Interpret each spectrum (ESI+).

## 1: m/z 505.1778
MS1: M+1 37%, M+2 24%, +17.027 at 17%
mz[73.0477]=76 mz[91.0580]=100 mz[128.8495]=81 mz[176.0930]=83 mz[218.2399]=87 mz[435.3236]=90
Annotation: Likely siloxane background ion. A better scan would help confirm this. Eluted at 5.0 min.

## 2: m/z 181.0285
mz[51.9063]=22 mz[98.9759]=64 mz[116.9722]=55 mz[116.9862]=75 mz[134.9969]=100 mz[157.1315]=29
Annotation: Likely inorganic or metal-containing ion. The spectrum may be mixed. Eluted at 5.0 min.

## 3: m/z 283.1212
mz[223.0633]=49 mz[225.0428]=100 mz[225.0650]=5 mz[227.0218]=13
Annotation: Likely siloxane background ion. Eluted at 4.9 min.

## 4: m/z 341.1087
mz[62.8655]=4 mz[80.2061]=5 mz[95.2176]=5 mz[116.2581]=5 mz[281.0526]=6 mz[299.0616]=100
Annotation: Likely siloxane background ion. Eluted at 4.9 min.

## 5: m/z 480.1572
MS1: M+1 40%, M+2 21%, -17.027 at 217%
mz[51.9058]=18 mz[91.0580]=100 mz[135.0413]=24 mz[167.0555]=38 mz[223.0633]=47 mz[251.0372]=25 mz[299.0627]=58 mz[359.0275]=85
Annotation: Likely siloxane background ion. Eluted at 4.9 min.

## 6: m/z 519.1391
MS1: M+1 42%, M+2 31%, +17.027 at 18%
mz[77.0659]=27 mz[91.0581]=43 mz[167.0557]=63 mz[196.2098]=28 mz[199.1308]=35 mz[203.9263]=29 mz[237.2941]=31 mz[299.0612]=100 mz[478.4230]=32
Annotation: Likely siloxane background ion. A better scan would help confirm this. Eluted at 4.9 min.

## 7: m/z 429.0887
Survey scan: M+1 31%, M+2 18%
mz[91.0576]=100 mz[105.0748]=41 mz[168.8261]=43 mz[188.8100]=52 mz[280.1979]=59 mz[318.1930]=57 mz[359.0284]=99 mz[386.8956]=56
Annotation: Likely siloxane background ion. A better scan would help confirm this. Eluted at 5.0 min.

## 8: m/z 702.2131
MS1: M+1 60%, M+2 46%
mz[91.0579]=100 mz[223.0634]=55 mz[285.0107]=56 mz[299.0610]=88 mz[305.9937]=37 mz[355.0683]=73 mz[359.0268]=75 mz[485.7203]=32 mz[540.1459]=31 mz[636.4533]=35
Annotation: Likely siloxane background ion. Eluted at 4.9 min.

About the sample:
Species: Homo sapiens
Instrument: Thermo Scientific Q Exactive Orbitrap
This injection: material: cerebrospinal fluid; method: lipidomics positive mode; treatment: intracerebroventricular transplantation of allogeneic neural stem cells; time: run-in end (before transplantation); clinical group: secondary progressive multiple sclerosis; time group: REND
Title: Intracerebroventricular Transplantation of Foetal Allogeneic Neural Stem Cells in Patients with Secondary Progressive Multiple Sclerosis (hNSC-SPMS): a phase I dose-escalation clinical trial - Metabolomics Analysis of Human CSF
